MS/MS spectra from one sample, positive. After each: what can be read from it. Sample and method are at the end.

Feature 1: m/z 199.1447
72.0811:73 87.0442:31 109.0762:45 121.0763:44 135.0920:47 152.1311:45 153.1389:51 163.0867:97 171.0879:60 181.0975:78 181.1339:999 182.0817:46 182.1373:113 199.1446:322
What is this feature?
Likely formula C10H18N2O2 ([M+H]+, ion C10H19N2O2+). Estimated probability 0.73. Eluted at 0.5 min.
Peak assignments: 199.1446: precursor; 181.1339: C10H17N2O+ loss of H2O; 153.1389: C9H17N2+ loss of CH2O2; 135.0920: C8H11N2+ loss of C2H8O2; 121.0763: C7H9N2+ loss of C3H10O2; 109.0762: C6H9N2+ loss of C4H10O2; 72.0811: C4H10N+

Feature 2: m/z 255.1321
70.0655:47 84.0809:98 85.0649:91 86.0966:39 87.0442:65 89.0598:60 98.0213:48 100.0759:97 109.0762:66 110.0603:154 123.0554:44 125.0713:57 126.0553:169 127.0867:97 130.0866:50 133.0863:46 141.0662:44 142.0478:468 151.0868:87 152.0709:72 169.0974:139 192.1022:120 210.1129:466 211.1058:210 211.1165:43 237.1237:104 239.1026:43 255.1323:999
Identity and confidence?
Likely formula C10H20N2O4 ([M+Na]+, ion C10H20N2NaO4+). Likely class: Carboxylic acids and derivatives. This scan alone may not settle the call. Estimated probability 0.92. Eluted at 0.6 min.
Peak assignments: 255.1323: precursor; 211.1058: C8H16N2NaO3+ loss of C2H4O; 169.0974: C8H13N2O2+ loss of C2H7NaO2; 152.0709: C8H10NO2+; 151.0868: C8H11N2O+; 142.0478: C4H9NNaO3+; 141.0662: C6H9N2O2+; 133.0863: C6H13O3+; 130.0866: C6H12NO2+; 127.0867: C6H11N2O+; 126.0553: C6H8NO2+; 125.0713: C6H9N2O+; 123.0554: C6H7N2O+; 110.0603: C6H8NO+; 109.0762: C6H9N2+; 100.0759: C5H10NO+; 98.0213: C2H5NNaO2+; 89.0598: C4H9O2+; 87.0442: C4H7O2+; 86.0966: C5H12N+; 85.0649: C5H9O+; 84.0809: C5H10N+; 70.0655: C4H8N+

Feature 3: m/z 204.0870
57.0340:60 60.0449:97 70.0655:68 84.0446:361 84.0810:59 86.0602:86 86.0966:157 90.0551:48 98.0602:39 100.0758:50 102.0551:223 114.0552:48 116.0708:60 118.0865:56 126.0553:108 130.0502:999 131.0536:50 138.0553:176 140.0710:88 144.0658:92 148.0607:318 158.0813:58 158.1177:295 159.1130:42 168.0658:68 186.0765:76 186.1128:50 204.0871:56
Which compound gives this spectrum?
Tentatively 2-(propanoylamino)pentanedioic acid, CCC(=O)NC(CCC(=O)O)C(=O)O or a related isomer (C8H13NO5, [M+H]+). Estimated probability 0.58. Eluted at 0.4 min.
Candidates for C8H13NO5 [M+H]+, with the chance of each: 2-(propanoylamino)pentanedioic acid, CCC(=O)NC(CCC(=O)O)C(=O)O, p=42%; none of these, p=58%
Peak assignments: 204.0871: precursor; 186.0765: C8H12NO4+ loss of H2O; 168.0658: C8H10NO3+ loss of 2 H2O; 158.0813: C7H12NO3+ loss of CH2O2; 148.0607: C5H10NO4+ loss of C3H4O; 144.0658: C6H10NO3+ loss of C2H4O2; 140.0710: C7H10NO2+ loss of CH2O2 + H2O; 138.0553: C7H8NO2+ loss of CH6O3; 130.0502: C5H8NO3+ loss of C3H6O2; 126.0553: C6H8NO2+ loss of C2H6O3; 118.0865: C5H12NO2+ loss of C3H2O3; 116.0708: C5H10NO2+ loss of C3H4O3; 114.0552: C5H8NO2+ loss of C3H6O3; 102.0551: C4H8NO2+; 100.0758: C5H10NO+; 90.0551: C3H8NO2+; 86.0966: C5H12N+; 86.0602: C4H8NO+; 84.0810: C5H10N+; 84.0446: C4H6NO+; 70.0655: C4H8N+; 60.0449: C2H6NO+; 57.0340: C3H5O+

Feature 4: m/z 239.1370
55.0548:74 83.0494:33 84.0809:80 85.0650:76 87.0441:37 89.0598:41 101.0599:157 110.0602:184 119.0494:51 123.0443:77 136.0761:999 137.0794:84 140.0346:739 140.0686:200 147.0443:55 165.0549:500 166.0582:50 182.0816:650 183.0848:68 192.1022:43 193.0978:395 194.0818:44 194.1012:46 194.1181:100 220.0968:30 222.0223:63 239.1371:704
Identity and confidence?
Tentative composition C10H20N2NaO3+. Eluted at 0.5 min.

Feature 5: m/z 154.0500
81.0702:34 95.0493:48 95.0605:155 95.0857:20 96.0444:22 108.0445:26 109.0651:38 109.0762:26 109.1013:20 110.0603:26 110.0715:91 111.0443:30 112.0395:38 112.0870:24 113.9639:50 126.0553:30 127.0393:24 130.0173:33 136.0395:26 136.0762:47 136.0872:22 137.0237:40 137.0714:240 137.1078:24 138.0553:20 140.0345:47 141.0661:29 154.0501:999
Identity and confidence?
Likely formula C7H7NO3 ([M+H]+, ion C7H8NO3+). Eluted at 0.5 min.

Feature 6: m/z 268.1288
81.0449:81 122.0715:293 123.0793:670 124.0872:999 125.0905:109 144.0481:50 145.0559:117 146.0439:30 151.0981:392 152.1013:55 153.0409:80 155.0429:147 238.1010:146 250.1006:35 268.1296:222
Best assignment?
Losses from the precursor: C6H10O4 to 122.0715. By mass alone: 151.0981 C7H11N4+, 124.0872 C6H10N3+, 122.0715 C6H8N3+, 81.0449 C4H5N2+. Eluted at 0.6 min.

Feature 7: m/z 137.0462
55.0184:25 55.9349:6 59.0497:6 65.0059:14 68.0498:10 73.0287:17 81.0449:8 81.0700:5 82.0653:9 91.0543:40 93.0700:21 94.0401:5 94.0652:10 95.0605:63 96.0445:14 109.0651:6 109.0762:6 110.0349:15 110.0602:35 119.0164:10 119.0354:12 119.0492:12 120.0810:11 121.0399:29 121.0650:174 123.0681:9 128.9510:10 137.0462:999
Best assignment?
Tentative composition C5H5N4O+. Eluted at 0.5 min.

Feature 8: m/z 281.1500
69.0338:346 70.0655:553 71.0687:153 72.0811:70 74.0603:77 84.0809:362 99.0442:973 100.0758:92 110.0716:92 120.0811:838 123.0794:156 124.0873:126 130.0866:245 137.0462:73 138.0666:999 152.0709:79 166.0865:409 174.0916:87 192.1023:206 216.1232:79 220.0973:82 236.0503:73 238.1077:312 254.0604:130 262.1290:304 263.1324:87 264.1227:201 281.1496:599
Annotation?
Likely formula C14H20N2O4 ([M+H]+, ion C14H21N2O4+). This scan alone may not settle the call. Estimated probability 0.89. Eluted at 0.5 min.
Candidates for C14H20N2O4 [M+H]+, with the chance of each: Val-Tyr, CC(C)C(N)C(=O)NC(Cc1ccc(O)cc1)C(=O)O, p=13%; Tyrosyl-Valine, CC(C)C(NC(=O)C(N)Cc1ccc(O)cc1)C(=O)O, p=6%; none of these, p=81%
Peak assignments: 281.1496: precursor; 264.1227: C14H18NO4+ loss of NH3; 238.1077: C12H16NO4+ loss of C2H5N; 220.0973: C12H14NO3+ loss of C2H7NO; 216.1232: C10H18NO4+ loss of C4H3N; 192.1023: C11H14NO2+ loss of C3H7NO2; 174.0916: C11H12NO+; 166.0865: C9H12NO2+; 152.0709: C8H10NO2+; 130.0866: C6H12NO2+; 120.0811: C8H10N+; 100.0758: C5H10NO+; 99.0442: C5H7O2+; 84.0809: C5H10N+; 74.0603: C3H8NO+; 72.0811: C4H10N+; 70.0655: C4H8N+; 69.0338: C4H5O+

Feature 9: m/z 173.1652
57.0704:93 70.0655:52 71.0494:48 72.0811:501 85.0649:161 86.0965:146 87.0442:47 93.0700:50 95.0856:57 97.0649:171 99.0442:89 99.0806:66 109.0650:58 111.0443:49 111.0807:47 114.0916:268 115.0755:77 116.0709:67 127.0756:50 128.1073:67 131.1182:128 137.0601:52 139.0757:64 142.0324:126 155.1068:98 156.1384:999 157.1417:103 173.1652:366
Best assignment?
Likely formula C9H20N2O ([M+H]+, ion C9H21N2O+). This scan alone may not settle the call. Estimated probability 0.89. Eluted at 0.6 min.
Peak assignments: 173.1652: precursor; 156.1384: C9H18NO+ loss of NH3; 131.1182: C6H15N2O+ loss of C3H6; 128.1073: C7H14NO+ loss of C2H7N; 114.0916: C6H12NO+ loss of C3H9N; 99.0806: C6H11O+ loss of C3H10N2; 95.0856: C7H11+ loss of C2H10N2O; 93.0700: C7H9+ loss of C2H12N2O; 86.0965: C5H12N+ loss of C4H9NO; 85.0649: C5H9O+ loss of C4H12N2; 72.0811: C4H10N+; 71.0494: C4H7O+; 70.0655: C4H8N+; 57.0704: C4H9+

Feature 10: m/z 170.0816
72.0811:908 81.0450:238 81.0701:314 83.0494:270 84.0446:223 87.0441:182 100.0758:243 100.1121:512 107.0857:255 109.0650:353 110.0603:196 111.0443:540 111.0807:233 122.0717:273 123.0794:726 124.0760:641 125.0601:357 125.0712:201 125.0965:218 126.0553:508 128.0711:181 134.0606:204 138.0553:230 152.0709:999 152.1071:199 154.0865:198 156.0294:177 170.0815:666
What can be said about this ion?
Losses from the precursor: H2O to 152.0709, CH4O to 138.0553, CH3NO to 125.0601, CH2O2 to 124.0760. By mass alone: 154.0865 C8H12NO2+, 152.0709 C8H10NO2+, 138.0553 C7H8NO2+, 128.0711 C6H10NO2+, 126.0553 C6H8NO2+, 125.0712 C6H9N2O+, 125.0601 C7H9O2+, 124.0760 C7H10NO+, 122.0717 C6H8N3+, 111.0807 C7H11O+, 111.0443 C6H7O2+, 110.0603 C6H8NO+, 109.0650 C7H9O+, 107.0857 C8H11+, 100.0758 C5H10NO+, 87.0441 C4H7O2+, 84.0446 C4H6NO+, 83.0494 C5H7O+, 81.0701 C6H9+, 72.0811 C4H10N+. Eluted at 0.5 min.

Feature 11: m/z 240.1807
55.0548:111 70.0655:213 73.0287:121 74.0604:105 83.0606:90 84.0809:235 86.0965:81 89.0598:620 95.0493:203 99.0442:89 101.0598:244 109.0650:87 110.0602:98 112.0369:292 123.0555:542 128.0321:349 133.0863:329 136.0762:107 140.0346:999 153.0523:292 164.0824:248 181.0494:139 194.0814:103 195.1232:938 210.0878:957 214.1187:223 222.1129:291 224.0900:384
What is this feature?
Composition C10H26NO5+; not identified further. This scan alone may not settle the call. Much of the strong signal is not assigned to this ion. Eluted at 0.6 min.

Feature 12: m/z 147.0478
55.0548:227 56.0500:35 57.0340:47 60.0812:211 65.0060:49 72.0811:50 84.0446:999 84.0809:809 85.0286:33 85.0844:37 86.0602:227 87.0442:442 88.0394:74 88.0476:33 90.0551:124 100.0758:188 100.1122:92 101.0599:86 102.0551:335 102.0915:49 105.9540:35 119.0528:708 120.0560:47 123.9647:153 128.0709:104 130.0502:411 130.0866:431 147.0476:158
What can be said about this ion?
Losses from the precursor: CO to 119.0528. By mass alone: 101.0599 C5H9O2+, 87.0442 C4H7O2+, 86.0602 C4H8NO+, 84.0446 C4H6NO+, 55.0548 C4H7+. Eluted at 0.5 min.

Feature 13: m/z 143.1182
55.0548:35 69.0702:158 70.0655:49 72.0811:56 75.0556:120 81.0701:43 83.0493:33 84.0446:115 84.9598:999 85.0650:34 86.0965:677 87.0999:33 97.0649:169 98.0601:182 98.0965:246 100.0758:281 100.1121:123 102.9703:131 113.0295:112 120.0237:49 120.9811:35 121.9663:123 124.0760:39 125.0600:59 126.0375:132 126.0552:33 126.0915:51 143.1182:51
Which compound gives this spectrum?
Tentative composition C7H15N2O+. Estimated probability 0.81. Eluted at 0.6 min.
Peak assignments: 143.1182: precursor; 126.0915: C7H12NO+ loss of NH3; 100.1121: C6H14N+ loss of HNCO; 100.0758: C5H10NO+ loss of C2H5N; 98.0965: C6H12N+ loss of CH3NO; 98.0601: C5H8NO+ loss of C2H7N; 97.0649: C6H9O+ loss of CH6N2; 86.0965: C5H12N+ loss of C2H3NO; 84.0446: C4H6NO+ loss of C3H9N; 81.0701: C6H9+ loss of CH6N2O; 75.0556: C2H7N2O+ loss of C5H8; 72.0811: C4H10N+ loss of C3H5NO; 70.0655: C4H8N+ loss of C3H7NO; 69.0702: C5H9+ loss of C2H6N2O

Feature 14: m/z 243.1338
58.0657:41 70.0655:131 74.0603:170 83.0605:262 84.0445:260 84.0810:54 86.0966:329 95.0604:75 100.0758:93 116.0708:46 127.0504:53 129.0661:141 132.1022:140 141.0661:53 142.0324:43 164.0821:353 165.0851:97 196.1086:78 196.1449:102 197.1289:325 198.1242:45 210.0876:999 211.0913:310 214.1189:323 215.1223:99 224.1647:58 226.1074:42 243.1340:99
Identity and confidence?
Tentative composition C11H19N2O4+. Eluted at 0.6 min.

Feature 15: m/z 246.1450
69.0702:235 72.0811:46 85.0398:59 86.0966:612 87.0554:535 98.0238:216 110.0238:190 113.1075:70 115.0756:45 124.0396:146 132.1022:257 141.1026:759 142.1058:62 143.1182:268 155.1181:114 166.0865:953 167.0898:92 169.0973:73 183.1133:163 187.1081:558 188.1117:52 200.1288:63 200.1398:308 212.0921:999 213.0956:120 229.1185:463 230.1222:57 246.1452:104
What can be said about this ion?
Likely formula C10H19N3O4 ([M+H]+, ion C10H20N3O4+). Estimated probability 0.99. Eluted at 0.5 min.
Candidates for C10H19N3O4 [M+H]+, with the chance of each: Asparaginyl-Isoleucine, CCC(C)C(NC(=O)C(N)CC(N)=O)C(=O)O, p=18%; Asn-Leu, CC(C)CC(NC(=O)C(N)CC(N)=O)C(=O)O, p=4%; none of these, p=78%
Peak assignments: 246.1452: precursor; 229.1185: C10H17N2O4+ loss of NH3; 200.1398: C9H18N3O2+ loss of CH2O2; 187.1081: C8H15N2O3+ loss of C2H5NO; 183.1133: C9H15N2O2+ loss of CH5NO2; 169.0973: C8H13N2O2+ loss of C2H7NO2; 166.0865: C9H12NO2+ loss of CH8N2O2; 155.1181: C8H15N2O+ loss of C2H5NO3; 143.1182: C7H15N2O+; 141.1026: C7H13N2O+; 132.1022: C6H14NO2+; 124.0396: C6H6NO2+; 115.0756: C6H11O2+; 113.1075: C6H13N2+; 110.0238: C5H4NO2+; 98.0238: C4H4NO2+; 87.0554: C3H7N2O+; 86.0966: C5H12N+; 85.0398: C3H5N2O+; 72.0811: C4H10N+; 69.0702: C5H9+

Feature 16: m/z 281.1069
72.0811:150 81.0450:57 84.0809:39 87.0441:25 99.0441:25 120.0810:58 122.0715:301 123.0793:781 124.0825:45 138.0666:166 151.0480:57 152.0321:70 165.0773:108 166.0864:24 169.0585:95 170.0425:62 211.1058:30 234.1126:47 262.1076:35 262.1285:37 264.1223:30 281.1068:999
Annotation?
Tentative composition C12H17N4O2S+. Estimated probability 0.51. Eluted at 0.6 min.
Candidates, with the chance of each: Cc1ncc(Cn2c(C)c(CCO)sc2=O)c(N)n1 as [M+H]+, p=19%; Cc1ncc(C[n+]2csc(C(O)CO)c2C)c(N)n1 as [M]+, p=4%; Cc1ncc(C[n+]2csc(CC(O)O)c2C)c(N)n1 as [M]+ (in silico), p=4%; none of these, p=73%
Peak assignments: 281.1068: precursor; 165.0773: C7H9N4O+; 138.0666: C6H8N3O+; 123.0793: C6H9N3+•; 122.0715: C6H8N3+; 120.0810: C8H10N+; 84.0809: C5H10N+; 81.0450: C4H5N2+; 72.0811: C4H10N+

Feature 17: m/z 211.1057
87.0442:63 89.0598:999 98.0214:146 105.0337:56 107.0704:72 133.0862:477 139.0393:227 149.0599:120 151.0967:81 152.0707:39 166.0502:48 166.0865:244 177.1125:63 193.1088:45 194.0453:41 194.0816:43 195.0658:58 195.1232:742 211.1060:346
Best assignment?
Tentative composition C8H16N2NaO3+. This ion alone may not settle the call. Estimated probability 0.52. Eluted at 0.6 min.
Peak assignments: 211.1060: precursor; 133.0862: C6H13O3+ loss of C2H3N2Na; 107.0704: C4H11O3+; 105.0337: C7H5O+; 98.0214: C2H5NNaO2+; 89.0598: C4H9O2+; 87.0442: C4H7O2+

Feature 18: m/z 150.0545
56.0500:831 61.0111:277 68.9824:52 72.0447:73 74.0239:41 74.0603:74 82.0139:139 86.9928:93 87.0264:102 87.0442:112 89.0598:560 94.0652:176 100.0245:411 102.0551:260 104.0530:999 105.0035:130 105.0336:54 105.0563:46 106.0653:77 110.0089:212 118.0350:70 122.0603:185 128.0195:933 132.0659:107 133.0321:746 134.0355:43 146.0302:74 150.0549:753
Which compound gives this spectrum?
Tentative composition C8H8NO2+. This spectrum alone may not be enough to confirm it. Eluted at 0.4 min.

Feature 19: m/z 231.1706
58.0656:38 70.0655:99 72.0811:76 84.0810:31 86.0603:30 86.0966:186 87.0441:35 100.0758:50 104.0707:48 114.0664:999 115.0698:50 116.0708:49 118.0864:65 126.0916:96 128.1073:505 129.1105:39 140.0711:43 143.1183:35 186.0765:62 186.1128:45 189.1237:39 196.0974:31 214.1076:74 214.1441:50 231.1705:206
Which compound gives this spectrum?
Tentative composition C11H23N2O3+. Eluted at 0.5 min.

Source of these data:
Organism or sample type: Homo sapiens
Mass spectrometer: Q Exactive
Study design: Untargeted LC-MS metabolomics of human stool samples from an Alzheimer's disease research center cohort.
Material: stool
Study: U19 Stanford ADRC Samples
